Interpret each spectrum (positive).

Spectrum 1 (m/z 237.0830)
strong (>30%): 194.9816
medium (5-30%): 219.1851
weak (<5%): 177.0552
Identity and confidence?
Likely calcium adduct ion: CaC8H21O3S+. A better scan would help confirm this. Confidence 0.91. Retention time: 38.1 min.

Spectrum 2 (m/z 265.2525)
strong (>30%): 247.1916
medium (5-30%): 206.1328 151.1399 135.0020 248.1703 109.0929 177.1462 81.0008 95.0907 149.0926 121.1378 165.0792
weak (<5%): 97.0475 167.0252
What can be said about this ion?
Composition C18H33O+; not identified further. A better scan would help confirm this. Some main peaks are unassigned, so the spectrum may be mixed. Retention time: 38.7 min.

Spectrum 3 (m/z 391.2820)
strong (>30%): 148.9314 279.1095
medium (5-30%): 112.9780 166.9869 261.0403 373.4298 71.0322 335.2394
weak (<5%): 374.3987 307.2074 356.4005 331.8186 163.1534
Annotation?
Best ion formula, uncertain: C24H39O4+. A better scan would help confirm this. Some main peaks are unassigned, so the spectrum may be mixed. Retention time: 37.4 min.

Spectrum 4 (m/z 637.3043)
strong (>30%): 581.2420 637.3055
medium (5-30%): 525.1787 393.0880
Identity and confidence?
Mass differences fit C4H8 to 581.2420. Formula candidates: C29H49O15+, score 0.51. If right, neutral C29H48O15, [M+H]+. If C29H49O15+: main product ions: 581.2420 C25H41O15+, 525.1787 C21H33O15+, 393.0880 C11H21O15+. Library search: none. Retention time: 38.6 min.

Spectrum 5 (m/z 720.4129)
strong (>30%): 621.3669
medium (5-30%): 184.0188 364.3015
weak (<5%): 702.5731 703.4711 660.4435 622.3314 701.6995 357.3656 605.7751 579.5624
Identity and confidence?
Formula candidates: C39H62NO9S+, score 0.29. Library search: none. Retention time: 37.5 min.

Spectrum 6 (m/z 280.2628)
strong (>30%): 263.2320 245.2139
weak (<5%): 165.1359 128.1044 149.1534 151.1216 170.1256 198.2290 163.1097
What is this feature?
Composition C18H34NO+; not identified further. A better scan would help confirm this. Some main peaks are unassigned, so the spectrum may be mixed. Retention time: 38.2 min.

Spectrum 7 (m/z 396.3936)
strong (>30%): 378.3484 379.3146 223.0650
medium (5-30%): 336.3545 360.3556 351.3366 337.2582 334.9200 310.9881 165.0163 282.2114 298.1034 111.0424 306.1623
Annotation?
Mass differences fit C2H7N to 351.3366. No confident formula. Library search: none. Retention time: 37.9 min.

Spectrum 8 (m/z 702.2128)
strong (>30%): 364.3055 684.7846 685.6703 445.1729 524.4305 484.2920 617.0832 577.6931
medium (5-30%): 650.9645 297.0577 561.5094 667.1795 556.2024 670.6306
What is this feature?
Reads as siloxane background ion. A better scan would help confirm this. Confidence 0.93. Retention time: 38.3 min.

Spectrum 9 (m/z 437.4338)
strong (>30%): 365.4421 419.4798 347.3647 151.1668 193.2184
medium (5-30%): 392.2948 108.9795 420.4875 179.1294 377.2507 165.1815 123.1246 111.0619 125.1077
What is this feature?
Best ion formula, uncertain: C29H57O2+. A better scan would help confirm this. Some main peaks are unassigned, so the spectrum may be mixed. Retention time: 38.4 min.

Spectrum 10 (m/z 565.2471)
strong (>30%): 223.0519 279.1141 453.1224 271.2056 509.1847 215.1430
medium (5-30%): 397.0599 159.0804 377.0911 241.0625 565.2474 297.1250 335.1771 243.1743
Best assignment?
Best ion formula, uncertain: C29H43O7P2+. Confidence 0.58. Retention time: 36.8 min.
Peaks:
  565.2474 C29H43O7P2+ (precursor)
  509.1847 C25H35O7P2+ (loss of C4H8)
  453.1224 C21H27O7P2+
  397.0599 C17H19O7P2+
  377.0911 C15H23O7P2+
  335.1771 C19H28O3P+
  297.1250 C15H22O4P+
  279.1141 C15H20O3P+
  271.2056 C19H27O+
  243.1743 C17H23O+
  241.0625 C11H14O4P+
  223.0519 C11H12O3P+
  215.1430 C15H19O+
  159.0804 C11H11O+

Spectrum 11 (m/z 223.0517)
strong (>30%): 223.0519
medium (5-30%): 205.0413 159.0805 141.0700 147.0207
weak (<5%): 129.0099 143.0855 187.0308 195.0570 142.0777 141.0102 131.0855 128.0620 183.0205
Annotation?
Best ion formula, uncertain: C12H12ClO2+. The call may need more than this one scan. Confidence 0.78. Retention time: 37.3 min.
Peaks:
  223.0519 C12H12ClO2+ (precursor)
  205.0413 C12H10ClO+ (loss of H2O)
  195.0570 C11H12ClO+ (loss of CO)
  187.0308 C12H8Cl+ (loss of 2 H2O)
  183.0205 C9H8ClO2+ (loss of C3H4)
  159.0805 C11H11O+ (loss of CHClO)
  147.0207 C6H8ClO2+ (loss of C6H4)
  143.0855 C11H11+ (loss of CHClO2)
  142.0777 C11H10+•
  141.0700 C11H9+ (loss of CH3ClO2)
  141.0102 C7H6ClO+ (loss of C5H6O)
  131.0855 C10H11+ (loss of C2HClO2)
  129.0099 C6H6ClO+ (loss of C6H6O)

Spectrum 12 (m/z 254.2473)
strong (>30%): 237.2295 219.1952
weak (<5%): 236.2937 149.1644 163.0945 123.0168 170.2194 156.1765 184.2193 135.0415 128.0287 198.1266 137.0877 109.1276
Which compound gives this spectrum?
Composition C16H32NO+; not identified further. A better scan would help confirm this. Some main peaks are unassigned, so the spectrum may be mixed. Retention time: 38.2 min.

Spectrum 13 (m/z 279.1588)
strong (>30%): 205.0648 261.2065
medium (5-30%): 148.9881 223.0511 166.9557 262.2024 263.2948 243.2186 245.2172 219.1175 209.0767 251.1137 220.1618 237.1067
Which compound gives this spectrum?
Composition C16H23O4+; not identified further. A better scan would help confirm this. Retention time: 38.4 min.

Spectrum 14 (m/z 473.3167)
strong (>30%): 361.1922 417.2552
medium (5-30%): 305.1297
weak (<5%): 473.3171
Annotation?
Ion C29H46O3P+, likely [M+H]+ of C29H45O3P; structure open. Class: Benzene and substituted derivatives. Confidence 0.70. Retention time: 36.9 min.
Peaks:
  473.3171 C29H46O3P+ (precursor)
  417.2552 C25H38O3P+ (loss of C4H8)
  361.1922 C21H30O3P+
  305.1297 C17H22O3P+
Ranked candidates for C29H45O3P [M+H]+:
  0.30 CC(C)(C)c1ccc(OP(C)(=O)Oc2ccc(C(C)(C)C)cc2C(C)(C)C)c(C(C)(C)C)c1
  0.11 bis(2,4-ditert-butylphenyl) methyl phosphite, COP(Oc1ccc(C(C)(C)C)cc1C(C)(C)C)Oc1ccc(C(C)(C)C)cc1C(C)(C)C
  0.04 Cc1cc(C(C)(C)C)c(OP(O)Oc2ccc(C(C)(C)C)cc2C(C)(C)C)c(C(C)(C)C)c1
  0.03 Cc1cc(C(C)(C)C)cc(C(C)(C)C)c1OP(O)Oc1ccc(C(C)(C)C)cc1C(C)(C)C
  0.52 none of these

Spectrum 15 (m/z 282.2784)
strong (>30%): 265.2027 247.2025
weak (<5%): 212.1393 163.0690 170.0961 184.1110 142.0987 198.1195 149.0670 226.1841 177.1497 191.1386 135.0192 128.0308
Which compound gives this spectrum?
Composition C18H36NO+; not identified further. A better scan would help confirm this. Some main peaks are unassigned, so the spectrum may be mixed. Retention time: 37.8 min.

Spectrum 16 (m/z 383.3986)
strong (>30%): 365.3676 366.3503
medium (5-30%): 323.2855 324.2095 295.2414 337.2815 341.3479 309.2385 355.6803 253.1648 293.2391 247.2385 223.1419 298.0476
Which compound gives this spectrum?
Best ion formula, uncertain: C24H51N2O+. A better scan would help confirm this. Retention time: 37.8 min.

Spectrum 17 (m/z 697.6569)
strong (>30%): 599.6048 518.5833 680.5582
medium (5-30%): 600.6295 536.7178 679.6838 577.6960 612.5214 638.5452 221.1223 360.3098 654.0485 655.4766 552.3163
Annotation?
Reads as inorganic or metal-containing ion. Confidence 0.65. Retention time: 37.9 min.

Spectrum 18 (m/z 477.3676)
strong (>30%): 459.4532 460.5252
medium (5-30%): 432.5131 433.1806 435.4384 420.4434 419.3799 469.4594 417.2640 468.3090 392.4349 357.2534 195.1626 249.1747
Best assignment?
Best ion formula, uncertain: C28H49N2O4+. A better scan would help confirm this. Retention time: 39.1 min.

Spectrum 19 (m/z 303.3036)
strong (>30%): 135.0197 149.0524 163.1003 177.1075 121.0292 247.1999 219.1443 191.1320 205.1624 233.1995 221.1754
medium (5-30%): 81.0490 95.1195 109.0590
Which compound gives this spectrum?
Composition C22H39+; not identified further. A better scan would help confirm this. Retention time: 38.0 min.

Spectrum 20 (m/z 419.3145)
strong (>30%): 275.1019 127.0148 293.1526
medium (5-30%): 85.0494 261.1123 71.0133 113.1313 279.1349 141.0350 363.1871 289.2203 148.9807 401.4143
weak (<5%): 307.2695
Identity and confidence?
Composition C26H43O4+; not identified further. A better scan would help confirm this. Some main peaks are unassigned, so the spectrum may be mixed. Retention time: 37.6 min.

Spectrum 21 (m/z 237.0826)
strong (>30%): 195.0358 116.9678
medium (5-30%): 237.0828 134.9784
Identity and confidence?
Likely calcium adduct ion: CaC8H21O3S+. Confidence 0.93. Retention time: 39.1 min.

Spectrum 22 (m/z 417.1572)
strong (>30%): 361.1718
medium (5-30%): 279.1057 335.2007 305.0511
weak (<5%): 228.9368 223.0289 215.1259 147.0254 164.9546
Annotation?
Best ion formula, uncertain: C19H31O6P2+. A better scan would help confirm this. Retention time: 37.3 min.

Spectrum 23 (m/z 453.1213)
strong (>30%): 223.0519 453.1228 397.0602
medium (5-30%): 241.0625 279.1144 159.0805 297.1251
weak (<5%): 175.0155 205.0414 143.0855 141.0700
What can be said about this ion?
Mass differences fit C4H8 to 397.0602. Formula candidates: C21H27O7P2+, score 0.34. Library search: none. Retention time: 37.1 min.

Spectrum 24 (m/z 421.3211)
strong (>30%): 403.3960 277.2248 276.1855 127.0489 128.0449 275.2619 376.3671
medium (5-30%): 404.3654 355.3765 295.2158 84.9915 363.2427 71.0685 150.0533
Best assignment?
No confident formula. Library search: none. Retention time: 38.4 min.

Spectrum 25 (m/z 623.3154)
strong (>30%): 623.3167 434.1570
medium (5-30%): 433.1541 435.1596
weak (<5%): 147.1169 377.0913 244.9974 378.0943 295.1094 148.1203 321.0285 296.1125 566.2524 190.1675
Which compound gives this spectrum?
Best ion formula, uncertain: C33H51O7P2+. The selected precursor is its M+2 isotope peak. Retention time: 36.8 min.

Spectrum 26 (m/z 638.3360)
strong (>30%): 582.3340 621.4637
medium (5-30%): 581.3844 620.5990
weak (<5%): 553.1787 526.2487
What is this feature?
Best ion formula, uncertain: C33H54NO7P2+. Another ion of the same compound would help confirm this. Some main peaks are unassigned, so the spectrum may be mixed. Retention time: 37.8 min.

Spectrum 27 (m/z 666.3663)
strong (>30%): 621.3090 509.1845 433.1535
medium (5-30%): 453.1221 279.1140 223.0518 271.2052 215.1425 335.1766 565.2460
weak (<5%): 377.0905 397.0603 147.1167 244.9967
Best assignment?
Mass differences fit C2H7N to 621.3090. Formula candidates: C35H58NO7P2+, score 0.35. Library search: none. Retention time: 38.0 min.

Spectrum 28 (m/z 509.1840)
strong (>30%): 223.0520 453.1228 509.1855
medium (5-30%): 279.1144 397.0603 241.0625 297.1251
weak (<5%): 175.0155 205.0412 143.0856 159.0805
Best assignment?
Reads as metal adduct ion. Confidence 0.66. Retention time: 36.9 min.

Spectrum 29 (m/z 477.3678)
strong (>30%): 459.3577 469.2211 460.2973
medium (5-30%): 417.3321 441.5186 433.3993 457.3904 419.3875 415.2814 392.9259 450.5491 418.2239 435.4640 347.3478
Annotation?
Best ion formula, uncertain: C28H49N2O4+. Retention time: 38.1 min.

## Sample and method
Source: Homo sapiens
Instrument: LTQ Orbitrap Velos
Treatment: MERS-CoV delta16 mutant infection
Method: lipidomics, positive mode
Material: Calu-3 2B4 cells
Time: 3 hours
Study: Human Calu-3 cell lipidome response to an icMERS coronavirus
